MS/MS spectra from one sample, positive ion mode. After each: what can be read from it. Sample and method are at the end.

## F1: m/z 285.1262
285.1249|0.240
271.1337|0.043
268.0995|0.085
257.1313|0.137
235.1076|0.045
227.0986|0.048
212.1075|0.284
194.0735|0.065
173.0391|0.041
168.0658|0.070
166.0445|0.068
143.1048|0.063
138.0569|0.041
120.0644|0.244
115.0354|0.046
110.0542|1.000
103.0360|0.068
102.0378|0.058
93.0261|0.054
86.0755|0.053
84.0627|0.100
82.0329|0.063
Neutral losses: CO to 257.1313. By mass alone: 168.0658 C8H10NO3+. tR 1.8 min.

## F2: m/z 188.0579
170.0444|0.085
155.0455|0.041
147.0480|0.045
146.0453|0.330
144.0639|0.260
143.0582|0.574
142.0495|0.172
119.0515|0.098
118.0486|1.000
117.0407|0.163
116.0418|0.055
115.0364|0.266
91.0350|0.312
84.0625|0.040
Best ion formula, uncertain: C8H6N5O+. May be an in-source fragment. Much of the strong signal is not assigned to this ion. tR 1.9 min.

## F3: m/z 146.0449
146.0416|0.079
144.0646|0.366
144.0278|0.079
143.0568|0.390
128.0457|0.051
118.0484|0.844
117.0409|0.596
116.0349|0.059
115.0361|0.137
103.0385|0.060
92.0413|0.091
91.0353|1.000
By mass alone: 116.0349 C4H6NO3+, 103.0385 C4H7O3+. tR 1.9 min.

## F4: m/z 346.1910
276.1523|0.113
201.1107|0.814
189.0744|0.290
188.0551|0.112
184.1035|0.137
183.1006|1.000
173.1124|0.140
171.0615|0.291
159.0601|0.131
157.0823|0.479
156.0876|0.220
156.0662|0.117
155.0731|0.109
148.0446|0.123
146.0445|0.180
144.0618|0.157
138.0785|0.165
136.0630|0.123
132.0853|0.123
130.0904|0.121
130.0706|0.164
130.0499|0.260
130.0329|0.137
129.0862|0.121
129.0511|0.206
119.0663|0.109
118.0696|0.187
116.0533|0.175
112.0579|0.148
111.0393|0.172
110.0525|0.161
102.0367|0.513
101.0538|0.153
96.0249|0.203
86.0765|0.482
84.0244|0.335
By mass alone: 156.0662 C7H10NO3+, 130.0499 C5H8NO3+. tR 1.9 min.

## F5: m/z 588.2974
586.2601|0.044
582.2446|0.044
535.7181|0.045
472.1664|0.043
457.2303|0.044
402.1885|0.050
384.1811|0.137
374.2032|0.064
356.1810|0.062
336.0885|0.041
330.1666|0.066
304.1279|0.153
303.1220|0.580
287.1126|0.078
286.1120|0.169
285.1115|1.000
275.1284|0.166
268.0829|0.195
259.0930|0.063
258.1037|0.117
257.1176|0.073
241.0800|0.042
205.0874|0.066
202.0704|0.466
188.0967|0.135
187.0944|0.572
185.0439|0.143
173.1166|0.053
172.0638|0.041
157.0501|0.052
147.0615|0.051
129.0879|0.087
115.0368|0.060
Best ion formula, uncertain: C24H42N7O10+. This scan alone may not settle the call. Confidence 0.72. tR 1.9 min.
Peak assignments: m/z 173.1166 C9H17O3+; m/z 185.0439 C8H9O5+; m/z 202.0704 C8H12NO5+; m/z 257.1176 C16H17O3+; m/z 285.1115 C17H17O4+; m/z 303.1220 C17H19O5+; m/z 330.1666 C14H24N3O6+; m/z 336.0885 C8H14N7O8+; m/z 356.1810 C16H26N3O6+; m/z 457.2303 C20H33N4O8+; m/z 472.1664 C18H26N5O10+

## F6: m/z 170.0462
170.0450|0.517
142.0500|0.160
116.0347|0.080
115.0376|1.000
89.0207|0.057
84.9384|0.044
By mass alone: 142.0500 C6H8NO3+, 116.0347 C4H6NO3+. tR 1.9 min.

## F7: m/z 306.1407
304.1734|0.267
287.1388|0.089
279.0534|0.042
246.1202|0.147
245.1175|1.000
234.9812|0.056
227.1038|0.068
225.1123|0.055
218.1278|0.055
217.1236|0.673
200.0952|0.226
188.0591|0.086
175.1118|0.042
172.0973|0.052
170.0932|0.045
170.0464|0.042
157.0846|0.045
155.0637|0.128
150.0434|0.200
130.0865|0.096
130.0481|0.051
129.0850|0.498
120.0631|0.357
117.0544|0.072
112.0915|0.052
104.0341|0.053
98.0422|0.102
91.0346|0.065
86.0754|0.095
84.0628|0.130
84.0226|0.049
By mass alone: 117.0544 C5H9O3+, 104.0341 C3H6NO3+. tR 2.0 min.

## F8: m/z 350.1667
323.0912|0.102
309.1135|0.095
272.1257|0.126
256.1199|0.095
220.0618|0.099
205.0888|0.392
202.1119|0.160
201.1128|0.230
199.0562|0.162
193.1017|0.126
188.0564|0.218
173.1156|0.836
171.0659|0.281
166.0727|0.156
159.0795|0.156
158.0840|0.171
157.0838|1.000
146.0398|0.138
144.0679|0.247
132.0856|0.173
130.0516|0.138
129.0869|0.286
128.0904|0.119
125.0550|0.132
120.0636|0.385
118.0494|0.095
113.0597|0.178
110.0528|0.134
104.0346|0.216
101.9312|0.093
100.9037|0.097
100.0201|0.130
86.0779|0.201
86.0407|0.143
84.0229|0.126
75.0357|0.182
By mass alone: 118.0494 C4H8NO3+, 104.0346 C3H6NO3+. tR 2.0 min.

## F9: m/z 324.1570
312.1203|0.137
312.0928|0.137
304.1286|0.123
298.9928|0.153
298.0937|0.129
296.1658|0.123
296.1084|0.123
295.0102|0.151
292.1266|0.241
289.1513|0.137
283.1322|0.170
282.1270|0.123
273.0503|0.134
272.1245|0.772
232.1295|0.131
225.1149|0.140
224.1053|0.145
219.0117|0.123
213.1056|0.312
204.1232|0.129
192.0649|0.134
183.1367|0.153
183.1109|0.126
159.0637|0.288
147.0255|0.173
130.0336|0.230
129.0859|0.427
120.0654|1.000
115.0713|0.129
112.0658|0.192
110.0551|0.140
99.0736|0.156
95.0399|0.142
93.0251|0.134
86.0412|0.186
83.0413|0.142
Best ion formula, uncertain: C18H23NNaO3+. This scan alone may not settle the call. Much of the strong signal is not assigned to this ion. tR 2.0 min.

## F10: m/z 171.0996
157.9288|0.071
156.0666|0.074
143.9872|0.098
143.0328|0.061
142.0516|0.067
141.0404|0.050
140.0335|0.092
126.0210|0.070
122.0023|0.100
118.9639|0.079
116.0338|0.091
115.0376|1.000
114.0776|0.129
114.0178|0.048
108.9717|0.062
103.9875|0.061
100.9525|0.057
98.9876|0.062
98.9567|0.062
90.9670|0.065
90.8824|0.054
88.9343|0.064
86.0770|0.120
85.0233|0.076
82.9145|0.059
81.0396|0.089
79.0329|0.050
Best ion formula, uncertain: C7H16NaO3+. This scan alone may not settle the call. tR 2.0 min.

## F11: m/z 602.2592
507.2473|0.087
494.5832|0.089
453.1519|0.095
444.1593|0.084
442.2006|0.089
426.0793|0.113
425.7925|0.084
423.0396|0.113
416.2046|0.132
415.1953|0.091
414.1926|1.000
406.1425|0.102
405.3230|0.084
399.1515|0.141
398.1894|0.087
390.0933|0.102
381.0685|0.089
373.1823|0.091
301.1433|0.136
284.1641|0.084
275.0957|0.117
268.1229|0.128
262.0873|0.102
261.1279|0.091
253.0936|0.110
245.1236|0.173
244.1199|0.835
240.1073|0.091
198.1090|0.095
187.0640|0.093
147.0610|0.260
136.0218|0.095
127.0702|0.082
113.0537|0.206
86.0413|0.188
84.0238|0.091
Best ion formula, uncertain: C25H41N5O10P+. Another ion of the same compound would help confirm this. Confidence 0.51. tR 2.0 min.
Peak assignments: m/z 198.1090 C5H16N3O5+; m/z 240.1073 C8H18NO7+; m/z 268.1229 C14H21O3P+•; m/z 405.3230 C23H41N4O2+; m/z 406.1425 C20H25NO6P+

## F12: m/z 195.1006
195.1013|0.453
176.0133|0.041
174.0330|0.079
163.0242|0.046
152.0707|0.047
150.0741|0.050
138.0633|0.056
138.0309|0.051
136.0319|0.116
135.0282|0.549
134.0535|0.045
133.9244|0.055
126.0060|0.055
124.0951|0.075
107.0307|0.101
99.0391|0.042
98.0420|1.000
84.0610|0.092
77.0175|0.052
Best ion formula, uncertain: C11H15O3+. This scan alone may not settle the call. Much of the strong signal is not assigned to this ion. tR 2.1 min.

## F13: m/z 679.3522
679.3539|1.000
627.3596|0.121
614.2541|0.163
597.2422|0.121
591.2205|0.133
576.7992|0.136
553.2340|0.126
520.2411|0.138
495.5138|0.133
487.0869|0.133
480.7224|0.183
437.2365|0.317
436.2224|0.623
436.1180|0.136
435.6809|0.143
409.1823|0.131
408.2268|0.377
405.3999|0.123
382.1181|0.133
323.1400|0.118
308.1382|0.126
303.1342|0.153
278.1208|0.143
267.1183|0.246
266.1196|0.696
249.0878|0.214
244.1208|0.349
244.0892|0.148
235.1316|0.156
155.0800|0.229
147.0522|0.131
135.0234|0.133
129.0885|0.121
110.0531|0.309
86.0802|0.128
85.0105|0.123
Best ion formula, uncertain: C29H47N10O9+. This scan alone may not settle the call. Confidence 0.76. tR 2.1 min.
Peak assignments: m/z 155.0800 C5H9N5O+•; m/z 244.1208 C14H16N2O2+•; m/z 278.1208 C7H16N7O5+; m/z 409.1823 C17H25N6O6+; m/z 436.1180 C14H16N10O7+•; m/z 520.2411 C24H34N5O8+; m/z 553.2340 C22H33N8O9+; m/z 679.3539 C29H47N10O9+ precursor
Ranked candidates for C29H46N10O9 [M+H]+: CC(C)CC(NC(=O)CNC(=O)C(CCC(N)=O)NC(=O)C(N)Cc1cnc[nH]1)C(=O)N1CCCC1C(=O)NC(CCC(N)=O)C(=O)O: 0.25; CC(NC(=O)C(NC(=O)C(Cc1cnc[nH]1)NC(=O)C(N)CCC(N)=O)C(C)C)C(=O)N1CCCC1C(=O)NC(CCC(N)=O)C(=O)O (in silico): 0.06; other: 0.69

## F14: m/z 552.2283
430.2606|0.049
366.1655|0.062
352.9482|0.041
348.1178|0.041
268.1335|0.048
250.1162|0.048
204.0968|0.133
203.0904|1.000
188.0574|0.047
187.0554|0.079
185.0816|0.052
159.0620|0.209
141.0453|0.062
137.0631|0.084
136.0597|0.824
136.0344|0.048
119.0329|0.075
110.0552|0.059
Best ion formula, uncertain: C23H38NO14+. This scan alone may not settle the call. Confidence 0.77. tR 2.1 min.
Peak assignments: m/z 119.0329 C4H7O4+; m/z 136.0597 C4H10NO4+; m/z 185.0816 C9H13O4+; m/z 203.0904 C9H15O5+; m/z 268.1335 C17H18NO2+

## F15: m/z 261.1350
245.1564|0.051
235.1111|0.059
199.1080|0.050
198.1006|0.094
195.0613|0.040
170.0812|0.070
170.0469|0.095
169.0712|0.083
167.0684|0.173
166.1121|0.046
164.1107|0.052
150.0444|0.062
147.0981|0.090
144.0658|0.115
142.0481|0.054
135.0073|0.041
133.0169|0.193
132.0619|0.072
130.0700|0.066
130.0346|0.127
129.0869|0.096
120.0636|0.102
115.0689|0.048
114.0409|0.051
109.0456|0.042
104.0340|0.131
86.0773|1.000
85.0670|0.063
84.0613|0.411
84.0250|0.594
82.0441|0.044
Unassigned. tR 2.2 min.

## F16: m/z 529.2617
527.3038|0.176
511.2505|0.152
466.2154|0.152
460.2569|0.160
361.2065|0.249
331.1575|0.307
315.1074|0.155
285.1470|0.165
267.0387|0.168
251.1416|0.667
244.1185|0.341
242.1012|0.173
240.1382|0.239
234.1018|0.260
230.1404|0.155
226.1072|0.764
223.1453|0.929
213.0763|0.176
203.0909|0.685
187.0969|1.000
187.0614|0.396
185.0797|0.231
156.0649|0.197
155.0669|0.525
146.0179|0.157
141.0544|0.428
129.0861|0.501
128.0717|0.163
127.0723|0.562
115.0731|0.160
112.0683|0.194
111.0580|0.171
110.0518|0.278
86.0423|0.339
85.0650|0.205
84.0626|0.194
Neutral losses: H2O to 511.2505. By mass alone: 85.0650 C5H9O+. tR 2.2 min.

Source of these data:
MS platform: maXis
Preparation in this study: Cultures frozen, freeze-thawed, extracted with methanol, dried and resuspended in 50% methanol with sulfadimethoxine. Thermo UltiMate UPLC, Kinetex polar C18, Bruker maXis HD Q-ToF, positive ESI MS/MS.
Sample metadata: extract: methanol; medium: reinforced clostridial medium with bile salts; time: 72 h anaerobic incubation; method: polar C18 reverse phase, positive ESI, maXis Q-ToF; strain: Mobiluncus mulieris UPII 28_I; run type: medium control
Data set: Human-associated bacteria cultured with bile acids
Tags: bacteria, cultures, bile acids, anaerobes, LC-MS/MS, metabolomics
